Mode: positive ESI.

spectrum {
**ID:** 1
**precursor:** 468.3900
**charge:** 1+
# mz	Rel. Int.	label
89.060	100
133.086	57
85.101	18	C6H13+
283.175	18	C12H27O7+
177.113	17
451.364	15	C24H51O7+
95.086	8	C7H11+
87.044	8	C4H7O2+
81.070	7	C6H9+
97.101	6	C7H13+
83.086	6	C6H11+
90.063	5
257.247	5	C16H33O2+
109.101	5	C8H13+
117.091	4	C6H13O2+
452.366	4
447.348	4
83.061	4
}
C24H54NO7+; most likely C24H50O7 as [M+NH4]+. No structure assigned. Class: Organooxygen compounds. Confidence 0.80. Eluted at 148 s.
Chance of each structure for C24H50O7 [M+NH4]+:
Hexaethylene glycol monododecyl ether, CCCCCCCCCCCCOCCOCCOCCOCCOCCOCCO, p=0.20
CCCCCCCCCCC(C)OCCOCCOCCOCCOCCOCCO (in silico), p=0.05
other, p=0.75

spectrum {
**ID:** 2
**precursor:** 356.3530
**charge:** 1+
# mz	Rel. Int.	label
356.353	100	C22H46NO2+ (precursor)
338.342	20	C22H44NO+
324.326	12	C21H42NO+
339.346	6
88.076	6	C4H10NO+
339.229	6
95.086	5	C7H11+
106.086	4	C4H12NO2+
83.086	4	C6H11+
89.060	4
81.070	4	C6H9+
97.101	3	C7H13+
325.330	3
308.900	3
100.076	3	C5H10NO+
327.177	3
294.315	2	C20H40N+
133.086	2
109.101	2	C8H13+
102.091	2	C5H12NO+
93.070	2	C7H9+
86.060	2	C4H8NO+
}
C22H46NO2+; most likely C22H45NO2 as [M+H]+. No structure assigned. Confidence 0.82. Eluted at 145 s.
Chance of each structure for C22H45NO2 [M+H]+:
n-oleyldiethanolamine, CCCCCCCCC=CCCCCCCCCN(CCO)CCO, p=0.40
other, p=0.60

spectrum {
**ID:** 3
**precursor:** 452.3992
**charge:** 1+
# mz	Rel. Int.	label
89.060	100
133.086	71
239.149	66	C10H23O6+
85.101	18	C6H13+
177.112	12
240.153	7
151.097	6	C6H15O4+
83.086	5	C6H11+
87.044	5	C4H7O2+
195.123	5	C8H19O5+
90.063	4
97.101	4	C7H13+
134.089	4
}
[M+NH4]+ of C24H50O6; a weak lead is CCCCCCCCCCCCCCOCCOCCOCCOCCOCCO or something close to it. Class: Organooxygen compounds. Confidence 0.54. Eluted at 158 s.
Chance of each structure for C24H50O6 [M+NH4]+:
CCCCCCCCCCCCCCOCCOCCOCCOCCOCCO, p=0.54
other, p=0.46

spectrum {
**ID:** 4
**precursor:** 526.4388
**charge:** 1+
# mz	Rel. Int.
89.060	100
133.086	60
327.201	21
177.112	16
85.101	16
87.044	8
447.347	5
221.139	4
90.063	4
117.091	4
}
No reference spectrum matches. No formula scored well. Eluted at 149 s.

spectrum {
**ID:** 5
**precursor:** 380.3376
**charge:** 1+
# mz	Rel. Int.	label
89.060	100
195.123	86	C8H19O5+
133.086	48
340.358	25
363.311	12	C20H43O5+
177.112	12
85.101	11	C6H13+
151.097	8	C6H15O4+
107.070	8	C4H11O3+
196.126	8
145.043	6
129.047	4
364.314	4
90.063	4
}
Likely 3,6,9,12-Tetraoxatetracosan-1-ol, CCCCCCCCCCCCOCCOCCOCCOCCO or a close isomer (C20H42O5, [M+NH4]+). Class: Organooxygen compounds. Confidence 0.82. Eluted at 144 s.
Chance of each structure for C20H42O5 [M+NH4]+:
3,6,9,12-Tetraoxatetracosan-1-ol, CCCCCCCCCCCCOCCOCCOCCOCCO, p=0.34
2-[2-[2-(2-dodecan-2-yloxyethoxy)ethoxy]ethoxy]ethanol, CCCCCCCCCCC(C)OCCOCCOCCOCCO, p=0.09
2-[2-[2-(2-dodecan-3-yloxyethoxy)ethoxy]ethoxy]ethanol, CCCCCCCCCC(CC)OCCOCCOCCOCCO, p=0.06
other, p=0.51

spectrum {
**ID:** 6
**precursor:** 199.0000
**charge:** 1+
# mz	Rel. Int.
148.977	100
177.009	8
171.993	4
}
Reads as inorganic or metal-containing ion. This scan alone may not settle the call. Confidence 0.78. Eluted at 152 s.

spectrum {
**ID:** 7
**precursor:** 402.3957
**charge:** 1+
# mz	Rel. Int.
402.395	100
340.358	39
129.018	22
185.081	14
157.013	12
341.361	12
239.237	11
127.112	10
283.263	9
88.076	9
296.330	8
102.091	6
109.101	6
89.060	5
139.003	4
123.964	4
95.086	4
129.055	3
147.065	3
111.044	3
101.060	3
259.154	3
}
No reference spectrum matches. No formula scored well. Eluted at 150 s.

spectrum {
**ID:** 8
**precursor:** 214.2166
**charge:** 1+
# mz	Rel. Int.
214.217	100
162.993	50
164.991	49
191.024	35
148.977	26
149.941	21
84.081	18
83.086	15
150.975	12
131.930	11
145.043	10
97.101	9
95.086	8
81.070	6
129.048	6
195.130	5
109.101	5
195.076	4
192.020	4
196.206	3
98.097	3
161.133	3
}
Tentative composition C13H28NO+. Eluted at 153 s.

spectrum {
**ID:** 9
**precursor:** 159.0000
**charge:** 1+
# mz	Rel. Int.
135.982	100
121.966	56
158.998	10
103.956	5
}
Reads as inorganic or metal-containing ion. Confidence 0.80. Eluted at 146 s.

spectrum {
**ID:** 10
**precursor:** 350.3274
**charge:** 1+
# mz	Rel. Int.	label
151.097	100	C6H15O4+
89.060	87
133.086	20
85.101	11	C6H13+
152.100	7
333.302	7	C19H41O4+
107.070	6	C4H11O3+
90.063	4
}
[M+NH4]+ of C19H40O4; a weak lead is 2-[2-(2-tridecoxyethoxy)ethoxy]ethanol, CCCCCCCCCCCCCOCCOCCOCCO or something close to it. Class: Organooxygen compounds. Confidence 0.52. Eluted at 157 s.
Chance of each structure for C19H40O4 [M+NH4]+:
2-[2-(2-tridecoxyethoxy)ethoxy]ethanol, CCCCCCCCCCCCCOCCOCCOCCO, p=0.31
2-[2-(2-tridecan-2-yloxyethoxy)ethoxy]ethanol, CCCCCCCCCCCC(C)OCCOCCOCCO, p=0.09
other, p=0.60

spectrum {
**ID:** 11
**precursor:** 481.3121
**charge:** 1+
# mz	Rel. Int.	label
481.313	100	C25H46NaO7+ (precursor)
89.060	27
133.086	15
283.175	8	C12H27O7+
169.047	7	C6H10NaO4+
177.112	5
87.044	5	C4H7O2+
85.101	5	C6H13+
95.086	4	C7H11+
81.070	4	C6H9+
269.247	3	C17H33O2+
240.232	3
109.101	3	C8H13+
83.086	3	C6H11+
97.101	3	C7H13+
313.273	2	C19H37O3+
465.377	2
121.101	2	C9H13+
107.086	2	C8H11+
239.150	2	C10H23O6+
93.070	1	C7H9+
117.091	1	C6H13O2+
}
Tentative composition C25H46NaO7+. This spectrum alone may not be enough to confirm it. Confidence 0.58. Eluted at 158 s.

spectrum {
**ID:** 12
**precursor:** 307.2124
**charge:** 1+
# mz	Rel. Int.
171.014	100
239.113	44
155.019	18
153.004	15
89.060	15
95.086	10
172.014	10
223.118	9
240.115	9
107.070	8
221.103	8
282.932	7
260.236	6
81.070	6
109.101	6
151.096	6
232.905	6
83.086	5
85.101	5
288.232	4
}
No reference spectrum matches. No formula scored well. Eluted at 147 s.

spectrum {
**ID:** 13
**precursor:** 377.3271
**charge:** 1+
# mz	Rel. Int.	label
89.060	100
195.123	47	C8H19O5+
133.086	44
103.039	23	C4H7O3+
107.070	17	C4H11O3+
151.097	17	C6H15O4+
87.044	17	C4H7O2+
345.192	14
85.101	11	C6H13+
119.070	10	C5H11O3+
135.117	10	C10H15+
95.086	10	C7H11+
165.076	9	C6H13O5+
147.065	8	C6H11O4+
177.112	7
81.070	6	C6H9+
255.231	6
109.101	6	C8H13+
196.126	5
83.086	5	C6H11+
121.101	5	C9H13+
97.101	4	C7H13+
}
[M+H]+ of C21H44O5; a weak lead is 2-[2-[2-(2-tridecoxyethoxy)ethoxy]ethoxy]ethanol, CCCCCCCCCCCCCOCCOCCOCCOCCO or something close to it. Class: Organooxygen compounds. Confidence 0.58. Eluted at 153 s.
Chance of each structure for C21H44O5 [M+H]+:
2-[2-[2-(2-tridecoxyethoxy)ethoxy]ethoxy]ethanol, CCCCCCCCCCCCCOCCOCCOCCOCCO, p=0.58
other, p=0.42

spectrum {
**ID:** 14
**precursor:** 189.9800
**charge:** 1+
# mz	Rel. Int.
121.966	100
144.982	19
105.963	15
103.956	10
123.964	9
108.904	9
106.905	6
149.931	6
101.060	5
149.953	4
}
Reads as inorganic or metal-containing ion. Confidence 0.80. Eluted at 147 s.

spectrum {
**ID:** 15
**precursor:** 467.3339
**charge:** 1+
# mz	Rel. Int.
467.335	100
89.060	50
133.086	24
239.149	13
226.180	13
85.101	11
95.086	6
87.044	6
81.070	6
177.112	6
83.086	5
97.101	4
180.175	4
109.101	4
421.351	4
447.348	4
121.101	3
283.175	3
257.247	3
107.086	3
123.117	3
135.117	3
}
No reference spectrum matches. No formula scored well. Eluted at 162 s.

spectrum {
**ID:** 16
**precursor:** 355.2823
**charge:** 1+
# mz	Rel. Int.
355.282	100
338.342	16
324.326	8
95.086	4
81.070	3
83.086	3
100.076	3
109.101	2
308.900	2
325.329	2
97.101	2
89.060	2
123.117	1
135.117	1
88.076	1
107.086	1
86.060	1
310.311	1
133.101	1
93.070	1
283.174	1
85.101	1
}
Ion formula C19H40NaO4+; adduct and structure open. This ion alone may not settle the call. Eluted at 151 s.

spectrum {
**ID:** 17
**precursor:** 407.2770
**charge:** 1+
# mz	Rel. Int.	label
407.277	100	C22H40NaO5+ (precursor)
89.060	23
195.123	18	C8H19O5+
87.044	13	C4H7O2+
133.086	9
103.039	6	C4H7O3+
149.023	5
163.097	5	C7H15O4+
295.150	4	C14H24NaO5+
281.172	4	C14H26NaO4+
107.071	4	C4H11O3+
85.102	4	C6H13+
95.086	3	C7H11+
209.102	3
169.048	2	C6H10NaO4+
191.092	2	C8H15O5+
81.070	2	C6H9+
109.101	2	C8H13+
121.966	2
97.101	2	C7H13+
362.305	2
151.096	2	C6H15O4+
}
C22H40NaO5+; most likely C22H40O5 as [M+Na]+. No structure assigned. This ion alone may not settle the call. Confidence 0.78. Eluted at 154 s.

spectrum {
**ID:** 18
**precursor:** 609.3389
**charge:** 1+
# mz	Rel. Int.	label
609.341	100	C34H50NaO8+ (precursor)
89.060	15
133.086	8
87.044	4	C4H7O2+
177.113	3
463.303	2
81.070	2	C6H9+
95.086	2	C7H11+
283.263	2	C18H35O2+
109.101	1	C8H13+
355.071	1
173.081	1	C8H13O4+
117.091	1	C6H13O2+
85.101	1	C6H13+
285.010	1
83.086	1	C6H11+
103.075	1	C5H11O2+
101.060	1	C5H9O2+
435.271	1
447.347	1
102.068	1
97.101	1	C7H13+
}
Likely Cc1cc(CCC(=O)OCCOCCOCCOC(=O)CCc2cc(C)c(O)c(C(C)(C)C)c2)cc(C(C)(C)C)c1O (C34H50O8, [M+Na]+). Class: Benzene and substituted derivatives. This ion alone may not settle the call. Confidence 0.79. Eluted at 154 s.

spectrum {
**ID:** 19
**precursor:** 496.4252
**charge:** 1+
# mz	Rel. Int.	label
89.060	100
133.086	56
283.175	36	C12H27O7+
177.112	17
85.101	13	C6H13+
87.044	6	C4H7O2+
479.396	6	C26H55O7+
95.086	5	C7H11+
284.178	4
}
C26H58NO7+; most likely C26H54O7 as [M+NH4]+. No structure assigned. Confidence 0.88. Eluted at 159 s.
Chance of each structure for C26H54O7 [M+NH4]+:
3,6,9,12,15,18-Hexaoxadotriacontan-1-ol, CCCCCCCCCCCCCCOCCOCCOCCOCCOCCOCCO, p=0.30
CCCCCCCCCCCCC(C)OCCOCCOCCOCCOCCOCCO (in silico), p=0.07
other, p=0.63

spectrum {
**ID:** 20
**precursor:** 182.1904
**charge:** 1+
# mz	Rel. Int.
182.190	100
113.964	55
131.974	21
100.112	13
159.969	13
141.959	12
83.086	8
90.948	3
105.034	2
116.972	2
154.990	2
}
Ion formula C12H24N+; adduct and structure open. Eluted at 145 s.

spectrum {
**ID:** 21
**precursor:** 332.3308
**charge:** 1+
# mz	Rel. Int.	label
332.331	100	C23H42N+ (precursor)
91.054	39	C7H7+
89.060	36
240.269	23	C16H34N+
151.097	21
135.117	6	C10H15+
85.101	6	C6H13+
133.086	5
241.272	5
171.014	4
95.086	3	C7H11+
149.060	3
173.011	3
172.014	3
92.058	3
191.180	2	C14H23+
121.101	2	C9H13+
109.101	2	C8H13+
240.115	2
107.086	2	C8H11+
308.212	2
107.070	2
}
Likely Benzyl-dimethyl-tetradecylammonium, CCCCCCCCCCCCCC[N+](C)(C)Cc1ccccc1 or a close isomer (C23H42N, [M]+). Class: Benzene and substituted derivatives. Confidence 0.80. Eluted at 153 s.
Chance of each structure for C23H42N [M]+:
Benzyl-dimethyl-tetradecylammonium, CCCCCCCCCCCCCC[N+](C)(C)Cc1ccccc1, p=0.44
other, p=0.56

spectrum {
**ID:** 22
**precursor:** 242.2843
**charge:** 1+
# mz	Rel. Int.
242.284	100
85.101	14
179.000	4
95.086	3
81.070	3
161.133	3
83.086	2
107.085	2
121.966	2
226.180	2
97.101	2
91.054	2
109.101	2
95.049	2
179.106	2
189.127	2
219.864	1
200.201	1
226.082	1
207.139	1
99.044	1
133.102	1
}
Tentative composition C16H36N+. Eluted at 162 s.

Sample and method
Acquired on: Q Exactive
Run type: blank
Title: ONR RatStudy
